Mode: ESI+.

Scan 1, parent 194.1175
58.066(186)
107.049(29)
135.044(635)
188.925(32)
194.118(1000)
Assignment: [M]+ of C11H16NO2; best candidate, uncertain: (4-carboxyphenyl)methyl-trimethylazanium, C[N+](C)(C)Cc1ccc(C(=O)O)cc1. tR 3 s.
Ranked candidates for C11H16NO2 [M]+: (4-carboxyphenyl)methyl-trimethylazanium, C[N+](C)(C)Cc1ccc(C(=O)O)cc1, p=0.58 | (3-carboxyphenyl)methyl-trimethylazanium, C[N+](C)(C)Cc1cccc(C(=O)O)c1, p=0.06 | none of these, p=0.36
Peak assignments: 194.118 C11H16NO2+ (precursor) | 135.044 C8H7O2+ (loss of C3H9N) | 107.049 C7H7O+ (loss of C4H9NO) | 58.066 C3H8N+

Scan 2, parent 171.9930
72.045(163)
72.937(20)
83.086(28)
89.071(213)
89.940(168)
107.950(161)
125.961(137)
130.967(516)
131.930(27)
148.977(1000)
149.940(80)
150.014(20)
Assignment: Reads as inorganic or metal-containing ion. tR 8 s.

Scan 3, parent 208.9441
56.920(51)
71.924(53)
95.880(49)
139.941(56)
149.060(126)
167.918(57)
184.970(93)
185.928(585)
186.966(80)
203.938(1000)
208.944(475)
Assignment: Reads as inorganic or metal-containing ion. tR 6 s.

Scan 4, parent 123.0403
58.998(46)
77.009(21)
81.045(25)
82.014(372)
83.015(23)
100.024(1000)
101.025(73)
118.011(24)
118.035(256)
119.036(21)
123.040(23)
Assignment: Likely magnesium adduct ion: MgC4H7N2O+. tR 13 s.

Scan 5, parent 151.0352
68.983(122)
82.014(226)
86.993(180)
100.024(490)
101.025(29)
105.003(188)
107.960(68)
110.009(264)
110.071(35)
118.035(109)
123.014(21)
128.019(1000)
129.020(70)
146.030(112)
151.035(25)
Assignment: Likely magnesium adduct ion: MgC5H7N2O2+. tR 13 s.

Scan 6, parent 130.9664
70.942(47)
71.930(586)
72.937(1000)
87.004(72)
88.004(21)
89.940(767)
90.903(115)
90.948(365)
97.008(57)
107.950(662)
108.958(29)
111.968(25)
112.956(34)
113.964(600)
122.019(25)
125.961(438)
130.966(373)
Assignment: Reads as inorganic or metal-containing ion. tR 3 s.

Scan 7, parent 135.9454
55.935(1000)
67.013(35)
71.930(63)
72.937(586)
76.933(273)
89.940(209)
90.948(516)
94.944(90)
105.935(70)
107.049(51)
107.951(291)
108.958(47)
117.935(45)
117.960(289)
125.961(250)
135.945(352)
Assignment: Reads as inorganic or metal-containing ion. tR 4 s.

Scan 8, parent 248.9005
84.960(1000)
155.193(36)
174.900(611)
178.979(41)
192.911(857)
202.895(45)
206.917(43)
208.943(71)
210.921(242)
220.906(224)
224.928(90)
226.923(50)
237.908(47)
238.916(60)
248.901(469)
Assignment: Reads as inorganic or metal-containing ion. tR 4 s.

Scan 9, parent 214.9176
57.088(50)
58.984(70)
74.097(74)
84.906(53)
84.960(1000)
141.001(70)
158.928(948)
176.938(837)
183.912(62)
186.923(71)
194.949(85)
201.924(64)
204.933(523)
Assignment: Reads as inorganic or metal-containing ion. tR 9 s.

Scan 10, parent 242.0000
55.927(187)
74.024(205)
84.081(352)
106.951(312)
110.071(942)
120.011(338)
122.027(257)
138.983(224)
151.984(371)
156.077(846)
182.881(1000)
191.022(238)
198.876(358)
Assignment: No annotation. tR 14 s.

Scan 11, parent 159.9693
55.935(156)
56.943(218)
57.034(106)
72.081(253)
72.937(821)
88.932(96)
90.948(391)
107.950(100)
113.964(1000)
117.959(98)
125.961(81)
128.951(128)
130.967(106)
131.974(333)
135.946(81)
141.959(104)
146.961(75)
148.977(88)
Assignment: Reads as inorganic or metal-containing ion. tR 13 s.

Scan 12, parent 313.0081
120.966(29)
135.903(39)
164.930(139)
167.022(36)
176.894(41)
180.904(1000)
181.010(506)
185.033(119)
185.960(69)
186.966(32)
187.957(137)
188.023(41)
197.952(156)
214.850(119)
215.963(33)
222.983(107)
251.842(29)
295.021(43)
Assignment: Reads as inorganic or metal-containing ion. tR 16 s.

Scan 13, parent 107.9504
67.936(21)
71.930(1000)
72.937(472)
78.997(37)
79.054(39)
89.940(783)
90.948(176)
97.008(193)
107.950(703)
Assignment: Reads as inorganic or metal-containing ion. tR 7 s.

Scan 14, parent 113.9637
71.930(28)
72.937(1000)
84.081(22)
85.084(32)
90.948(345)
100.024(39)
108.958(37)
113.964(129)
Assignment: Likely iron adduct ion: FeC2H4NO+. tR 14 s.

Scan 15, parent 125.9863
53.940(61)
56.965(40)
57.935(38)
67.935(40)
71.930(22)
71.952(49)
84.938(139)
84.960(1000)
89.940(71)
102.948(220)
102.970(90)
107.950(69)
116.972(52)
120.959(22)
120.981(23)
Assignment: Reads as inorganic or metal-containing ion. tR 3 s.

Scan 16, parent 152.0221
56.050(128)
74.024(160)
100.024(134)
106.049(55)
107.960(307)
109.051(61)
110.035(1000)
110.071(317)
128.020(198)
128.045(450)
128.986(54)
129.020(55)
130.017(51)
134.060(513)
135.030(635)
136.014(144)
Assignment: Fragments with one fitting formula: 74.024 C2H4NO2+. tR 16 s.

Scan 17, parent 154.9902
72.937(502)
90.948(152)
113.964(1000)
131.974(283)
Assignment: Reads as inorganic or metal-containing ion. tR 7 s.

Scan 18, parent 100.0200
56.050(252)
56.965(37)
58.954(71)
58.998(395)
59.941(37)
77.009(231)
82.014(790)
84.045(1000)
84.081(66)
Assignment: Unassigned. tR 14 s.

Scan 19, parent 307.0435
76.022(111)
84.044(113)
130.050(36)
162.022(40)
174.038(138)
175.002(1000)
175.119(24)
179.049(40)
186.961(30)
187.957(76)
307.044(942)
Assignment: Tentative formulas, best first: C8H12N4O7P+ (score 0.15, explains 64%). Neutral losses: C5H8O4 to 175.002. Fragments with one fitting formula: 84.044 C4H6NO+. tR 17 s.

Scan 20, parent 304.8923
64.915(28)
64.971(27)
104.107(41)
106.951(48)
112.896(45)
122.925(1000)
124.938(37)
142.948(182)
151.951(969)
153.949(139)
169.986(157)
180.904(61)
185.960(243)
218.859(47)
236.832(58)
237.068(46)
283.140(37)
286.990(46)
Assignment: Reads as inorganic or metal-containing ion. tR 14 s.

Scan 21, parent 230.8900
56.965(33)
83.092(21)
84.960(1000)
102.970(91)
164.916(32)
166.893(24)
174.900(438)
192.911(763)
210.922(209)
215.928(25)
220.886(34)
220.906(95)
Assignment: Reads as inorganic or metal-containing ion. tR 6 s.

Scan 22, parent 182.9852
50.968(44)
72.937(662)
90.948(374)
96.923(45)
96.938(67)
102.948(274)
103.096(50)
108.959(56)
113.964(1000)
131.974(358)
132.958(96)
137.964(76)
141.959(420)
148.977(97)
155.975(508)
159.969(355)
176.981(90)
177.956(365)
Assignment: Reads as inorganic or metal-containing ion. tR 3 s.

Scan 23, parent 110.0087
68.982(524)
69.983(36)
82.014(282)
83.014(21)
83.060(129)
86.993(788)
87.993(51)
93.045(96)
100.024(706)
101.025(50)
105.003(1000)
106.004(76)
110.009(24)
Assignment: Likely magnesium adduct ion: MgC3H4NO2+. tR 13 s.

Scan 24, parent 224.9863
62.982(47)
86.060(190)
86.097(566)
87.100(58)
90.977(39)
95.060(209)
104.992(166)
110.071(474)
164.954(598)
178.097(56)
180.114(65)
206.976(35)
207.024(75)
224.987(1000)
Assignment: Not annotated. tR 15 s.

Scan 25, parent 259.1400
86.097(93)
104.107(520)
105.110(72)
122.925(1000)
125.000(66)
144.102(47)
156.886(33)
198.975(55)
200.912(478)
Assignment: Ion formula probably C10H19N4O4+. This ion alone may not settle the call. Much of the strong signal is not assigned to this ion. tR 14 s.

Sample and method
Sample origin: Mus musculus
Mass spectrometer: Q Exactive
Preparation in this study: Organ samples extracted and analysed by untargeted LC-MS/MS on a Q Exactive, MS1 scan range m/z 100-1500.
Material: brain
Sex: female
Data set: ABX 3D Mouse Plates 22-28
